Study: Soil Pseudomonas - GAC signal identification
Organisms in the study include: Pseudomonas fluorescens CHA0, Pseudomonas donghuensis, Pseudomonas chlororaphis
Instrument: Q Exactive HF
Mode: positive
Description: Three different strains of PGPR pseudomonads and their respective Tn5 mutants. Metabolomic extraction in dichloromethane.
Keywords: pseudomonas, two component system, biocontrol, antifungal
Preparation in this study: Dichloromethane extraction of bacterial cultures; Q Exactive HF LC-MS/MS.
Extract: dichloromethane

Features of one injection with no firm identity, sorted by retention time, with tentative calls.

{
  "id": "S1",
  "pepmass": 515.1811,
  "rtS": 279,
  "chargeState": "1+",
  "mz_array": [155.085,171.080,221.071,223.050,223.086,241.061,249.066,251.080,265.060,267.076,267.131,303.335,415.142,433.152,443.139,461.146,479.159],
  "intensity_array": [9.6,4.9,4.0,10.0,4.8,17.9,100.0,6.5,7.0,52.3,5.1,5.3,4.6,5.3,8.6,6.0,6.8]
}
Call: Best ion formula, uncertain: C29H27N2O7+. This scan alone may not settle the call. Confidence 0.75.
Fragment ions: 443.139 = C29H19N2O3+ | 267.076 = C15H11N2O3+ | 249.066 = C15H9N2O2+ | 241.061 = C13H9N2O3+ | 223.086 = C14H11N2O+ | 223.050 = C13H7N2O2+ | 221.071 = C14H9N2O+ | 171.080 = C12H11O+ | 155.085 = C12H11+

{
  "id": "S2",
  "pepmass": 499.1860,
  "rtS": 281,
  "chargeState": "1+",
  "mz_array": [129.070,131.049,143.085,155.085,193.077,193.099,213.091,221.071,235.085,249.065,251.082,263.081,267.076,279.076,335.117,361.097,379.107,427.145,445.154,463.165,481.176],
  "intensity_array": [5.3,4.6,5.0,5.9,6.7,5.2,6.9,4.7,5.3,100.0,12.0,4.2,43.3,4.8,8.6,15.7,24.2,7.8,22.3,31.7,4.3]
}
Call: Best ion formula, uncertain: C29H27N2O6+. Confidence 0.77.
Fragment ions: 481.176 = C29H25N2O5+ | 463.165 = C29H23N2O4+ | 445.154 = C26H23NO6+• | 427.145 = C29H19N2O2+ | 379.107 = C24H15N2O3+ | 267.076 = C15H11N2O3+ | 251.082 = C15H11N2O2+ | 249.065 = C15H9N2O2+ | 221.071 = C14H9N2O+ | 213.091 = C14H13O2+ | 193.077 = C13H9N2+ | 155.085 = C12H11+ | 143.085 = C11H11+ | 131.049 = C9H7O+ | 129.070 = C10H9+

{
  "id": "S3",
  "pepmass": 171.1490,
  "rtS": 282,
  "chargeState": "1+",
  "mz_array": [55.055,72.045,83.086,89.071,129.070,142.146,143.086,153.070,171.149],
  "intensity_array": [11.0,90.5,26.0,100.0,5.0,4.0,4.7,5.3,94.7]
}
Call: Likely formula C9H18N2O ([M+H]+, ion C9H19N2O+). Confidence 0.89.
Fragment ions: 171.149 = C9H19N2O+ (precursor) | 89.071 = C3H9N2O+ | 83.086 = C6H11+ | 72.045 = C3H6NO+ | 55.055 = C4H7+
Candidates for C9H18N2O [M+H]+, with the chance of each: 3-Cyclohexyl-1,1-dimethylurea, CN(C)C(=O)NC1CCCCC1 (0.28) | something else (0.72)

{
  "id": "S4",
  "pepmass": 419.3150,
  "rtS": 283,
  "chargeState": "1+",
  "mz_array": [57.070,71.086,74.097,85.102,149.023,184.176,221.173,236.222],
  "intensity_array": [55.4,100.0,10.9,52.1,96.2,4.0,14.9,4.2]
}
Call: Likely formula C26H42O4 ([M+H]+, ion C26H43O4+). Confidence 0.97.
Fragment ions: 149.023 = C8H5O3+ | 85.102 = C6H13+ | 71.086 = C5H11+ | 57.070 = C4H9+
Candidates for C26H42O4 [M+H]+, with the chance of each: Diisononyl phthalate, CC(C)CCCCCCOC(=O)c1ccccc1C(=O)OCCCCCCC(C)C (0.30) | Bis(3,5,5-trimethylhexyl) phthalate, CC(CCOC(=O)c1ccccc1C(=O)OCCC(C)CC(C)(C)C)CC(C)(C)C (0.05) | bis(2,4-dimethylheptyl) benzene-1,2-dicarboxylate, CCCC(C)CC(C)COC(=O)c1ccccc1C(=O)OCC(C)CC(C)CCC (0.03) | something else (0.62)

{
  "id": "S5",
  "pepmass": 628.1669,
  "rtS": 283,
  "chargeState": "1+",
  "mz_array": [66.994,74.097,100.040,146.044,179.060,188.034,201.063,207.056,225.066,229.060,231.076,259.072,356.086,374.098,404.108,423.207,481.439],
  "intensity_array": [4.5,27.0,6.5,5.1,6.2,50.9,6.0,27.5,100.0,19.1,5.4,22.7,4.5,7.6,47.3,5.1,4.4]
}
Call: Best ion formula, uncertain: C31H26N5O10+. Confidence 0.58.
Fragment ions: 259.072 = C13H11N2O4+ | 229.060 = C10H7N5O2+• | 225.066 = C13H9N2O2+ | 207.056 = C13H7N2O+ | 201.063 = C6H9N4O4+ | 188.034 = C10H6NO3+ | 179.060 = C12H7N2+ | 146.044 = C5H8NO4+ | 100.040 = C4H6NO2+ | 74.097 = C4H12N+

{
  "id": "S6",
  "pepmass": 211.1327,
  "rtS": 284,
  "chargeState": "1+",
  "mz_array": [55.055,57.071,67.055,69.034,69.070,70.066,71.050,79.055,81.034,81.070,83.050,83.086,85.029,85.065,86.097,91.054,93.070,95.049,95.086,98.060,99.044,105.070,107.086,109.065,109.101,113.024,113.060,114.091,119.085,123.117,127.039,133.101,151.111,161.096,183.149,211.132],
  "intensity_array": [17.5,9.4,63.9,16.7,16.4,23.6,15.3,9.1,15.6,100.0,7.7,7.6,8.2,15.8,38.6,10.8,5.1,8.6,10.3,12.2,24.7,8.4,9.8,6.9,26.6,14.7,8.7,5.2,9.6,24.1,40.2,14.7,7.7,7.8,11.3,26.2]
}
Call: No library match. No confident formula. Low-mass fragments fit 151.111 C10H15O+, 133.101 C10H13+, 127.039 C6H7O3+, 123.117 C9H15+, 119.085 C9H11+, 113.060 C6H9O2+, 113.024 C5H5O3+, 109.101 C8H13+, 109.065 C7H9O+, 107.086 C8H11+, 105.070 C8H9+, 99.044 C5H7O2+, 95.086 C7H11+, 95.049 C6H7O+, 93.070 C7H9+, 91.054 C7H7+, 86.097 C5H12N+, 85.065 C5H9O+, 85.029 C4H5O2+, 83.086 C6H11+, 83.050 C5H7O+, 81.070 C6H9+, 81.034 C5H5O+, 79.055 C6H7+, 71.050 C4H7O+, 69.070 C5H9+, 69.034 C4H5O+.

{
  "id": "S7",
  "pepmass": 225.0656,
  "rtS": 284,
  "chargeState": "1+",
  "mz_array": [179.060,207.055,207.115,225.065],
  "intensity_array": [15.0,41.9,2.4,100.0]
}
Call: [M+H]+ of C13H8N2O2, probably phenazine-1-carboxylic acid, O=C(O)c1cccc2nc3ccccc3nc12. Confidence 0.89.
Fragment ions: 225.065 = C13H9N2O2+ (precursor) | 207.055 = C13H7N2O+ | 179.060 = C12H7N2+
Candidates for C13H8N2O2 [M+H]+, with the chance of each: phenazine-1-carboxylic acid, O=C(O)c1cccc2nc3ccccc3nc12 (0.89) | something else (0.11)

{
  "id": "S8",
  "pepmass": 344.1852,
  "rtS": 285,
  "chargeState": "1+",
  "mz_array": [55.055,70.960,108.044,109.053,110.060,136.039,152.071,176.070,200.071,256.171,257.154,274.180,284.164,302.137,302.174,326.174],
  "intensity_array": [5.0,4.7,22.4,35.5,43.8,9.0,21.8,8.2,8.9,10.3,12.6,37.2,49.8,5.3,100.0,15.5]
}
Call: Composition C20H26NO4+; not identified further. Confidence 1.00.
Fragment ions: 284.164 = C18H22NO2+ | 274.180 = C17H24NO2+ | 257.154 = C17H21O2+ | 256.171 = C17H22NO+ | 200.071 = C12H10NO2+ | 152.071 = C8H10NO2+ | 136.039 = C7H6NO2+ | 110.060 = C6H8NO+ | 109.053 = C6H7NO+• | 108.044 = C6H6NO+ | 55.055 = C4H7+

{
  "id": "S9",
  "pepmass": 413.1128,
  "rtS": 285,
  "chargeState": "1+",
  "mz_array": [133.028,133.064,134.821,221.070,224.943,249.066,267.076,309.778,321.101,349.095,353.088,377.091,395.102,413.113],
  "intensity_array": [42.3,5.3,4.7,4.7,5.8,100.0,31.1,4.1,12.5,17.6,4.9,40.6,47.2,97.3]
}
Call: Likely formula C24H16N2O5 ([M+H]+, ion C24H17N2O5+). Confidence 0.88.
Fragment ions: 413.113 = C24H17N2O5+ (precursor) | 395.102 = C24H15N2O4+ | 349.095 = C20H15NO5+• | 267.076 = C15H11N2O3+ | 249.066 = C15H9N2O2+ | 133.064 = C9H9O+ | 133.028 = C8H5O2+

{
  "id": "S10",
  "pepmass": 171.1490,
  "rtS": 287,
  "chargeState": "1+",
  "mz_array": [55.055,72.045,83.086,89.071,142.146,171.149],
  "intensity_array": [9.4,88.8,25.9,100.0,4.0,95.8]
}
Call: Likely formula C9H18N2O ([M+H]+, ion C9H19N2O+). Confidence 0.90.
Fragment ions: 171.149 = C9H19N2O+ (precursor) | 89.071 = C3H9N2O+ | 83.086 = C6H11+ | 72.045 = C3H6NO+ | 55.055 = C4H7+
Candidates for C9H18N2O [M+H]+, with the chance of each: 3-Cyclohexyl-1,1-dimethylurea, CN(C)C(=O)NC1CCCCC1 (0.28) | something else (0.72)

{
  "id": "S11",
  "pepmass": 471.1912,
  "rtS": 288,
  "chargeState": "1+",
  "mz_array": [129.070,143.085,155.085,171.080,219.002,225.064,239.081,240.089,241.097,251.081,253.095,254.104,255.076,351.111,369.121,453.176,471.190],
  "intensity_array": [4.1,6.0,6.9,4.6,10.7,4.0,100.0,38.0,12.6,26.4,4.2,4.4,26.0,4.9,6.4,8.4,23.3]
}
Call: Likely formula C28H26N2O5 ([M+H]+, ion C28H27N2O5+). Confidence 0.73.
Fragment ions: 471.190 = C28H27N2O5+ (precursor) | 255.076 = C14H11N2O3+ | 254.104 = C12H16NO5+ | 251.081 = C15H11N2O2+ | 241.097 = C14H13N2O2+ | 240.089 = C14H12N2O2+• | 239.081 = C14H11N2O2+ | 171.080 = C12H11O+ | 155.085 = C12H11+ | 143.085 = C11H11+ | 129.070 = C10H9+

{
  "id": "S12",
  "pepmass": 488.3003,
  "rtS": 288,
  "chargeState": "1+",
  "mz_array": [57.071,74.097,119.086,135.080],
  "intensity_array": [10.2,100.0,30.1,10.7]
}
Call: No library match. Formula candidates: C28H42NO6+ (score 0.47, explains 58%). Low-mass fragments fit 119.086 C9H11+, 74.097 C4H12N+.

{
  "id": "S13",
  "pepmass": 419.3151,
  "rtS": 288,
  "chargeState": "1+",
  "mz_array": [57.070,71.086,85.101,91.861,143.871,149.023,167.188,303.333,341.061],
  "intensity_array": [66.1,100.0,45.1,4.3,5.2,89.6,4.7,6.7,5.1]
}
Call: Likely formula C26H42O4 ([M+H]+, ion C26H43O4+). Class: Benzene and substituted derivatives. Confidence 0.97.
Fragment ions: 149.023 = C8H5O3+ | 85.101 = C6H13+ | 71.086 = C5H11+ | 57.070 = C4H9+
Candidates for C26H42O4 [M+H]+, with the chance of each: Diisononyl phthalate, CC(C)CCCCCCOC(=O)c1ccccc1C(=O)OCCCCCCC(C)C (0.30) | Bis(3,5,5-trimethylhexyl) phthalate, CC(CCOC(=O)c1ccccc1C(=O)OCCC(C)CC(C)(C)C)CC(C)(C)C (0.05) | bis(2,4-dimethylheptyl) benzene-1,2-dicarboxylate, CCCC(C)CC(C)COC(=O)c1ccccc1C(=O)OCC(C)CC(C)CCC (0.03) | something else (0.62)

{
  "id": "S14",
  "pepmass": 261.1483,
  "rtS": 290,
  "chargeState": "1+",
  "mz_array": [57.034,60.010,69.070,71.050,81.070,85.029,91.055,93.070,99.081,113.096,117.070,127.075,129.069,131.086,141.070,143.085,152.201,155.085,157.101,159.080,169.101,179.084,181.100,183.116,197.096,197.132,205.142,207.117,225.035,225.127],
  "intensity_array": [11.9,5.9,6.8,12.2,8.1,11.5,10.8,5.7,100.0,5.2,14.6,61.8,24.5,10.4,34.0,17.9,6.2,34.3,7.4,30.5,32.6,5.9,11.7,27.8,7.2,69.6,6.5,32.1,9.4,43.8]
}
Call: Best ion formula, uncertain: C16H21O3+. This scan alone may not settle the call. Confidence 0.87.
Fragment ions: 225.127 = C16H17O+ | 207.117 = C16H15+ | 197.132 = C15H17+ | 197.096 = C14H13O+ | 183.116 = C14H15+ | 169.101 = C13H13+ | 159.080 = C11H11O+ | 157.101 = C12H13+ | 155.085 = C12H11+ | 143.085 = C11H11+ | 141.070 = C11H9+ | 131.086 = C10H11+ | 129.069 = C10H9+ | 127.075 = C7H11O2+ | 117.070 = C9H9+ | 113.096 = C7H13O+ | 99.081 = C6H11O+ | 93.070 = C7H9+ | 91.055 = C7H7+ | 85.029 = C4H5O2+ | 81.070 = C6H9+ | 71.050 = C4H7O+ | 69.070 = C5H9+ | 57.034 = C3H5O+
Candidates, with the chance of each: O=C(O)CCCCCc1ccccc1CCCC(=O)O as [M+H-H2O]+ (in silico) (0.09) | Lahorenoic acid A, CC(=O)C=Cc1ccccc1CCCCCC(=O)O as [M+H]+ (0.05) | something else (0.86)

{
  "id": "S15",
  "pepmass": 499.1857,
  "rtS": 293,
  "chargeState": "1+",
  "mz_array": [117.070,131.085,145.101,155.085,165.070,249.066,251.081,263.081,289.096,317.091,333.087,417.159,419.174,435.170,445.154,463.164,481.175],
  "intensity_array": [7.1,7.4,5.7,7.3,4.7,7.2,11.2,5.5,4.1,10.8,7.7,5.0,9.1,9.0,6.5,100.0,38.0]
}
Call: Likely formula C29H26N2O6 ([M+H]+, ion C29H27N2O6+). Confidence 0.81.
Fragment ions: 481.175 = C29H25N2O5+ | 463.164 = C29H23N2O4+ | 445.154 = C29H21N2O3+ | 435.170 = C28H23N2O3+ | 333.087 = C19H13N2O4+ | 317.091 = C19H13N2O3+ | 263.081 = C16H11N2O2+ | 251.081 = C15H11N2O2+ | 249.066 = C15H9N2O2+ | 165.070 = C13H9+ | 155.085 = C12H11+ | 145.101 = C11H13+ | 131.085 = C10H11+ | 117.070 = C9H9+
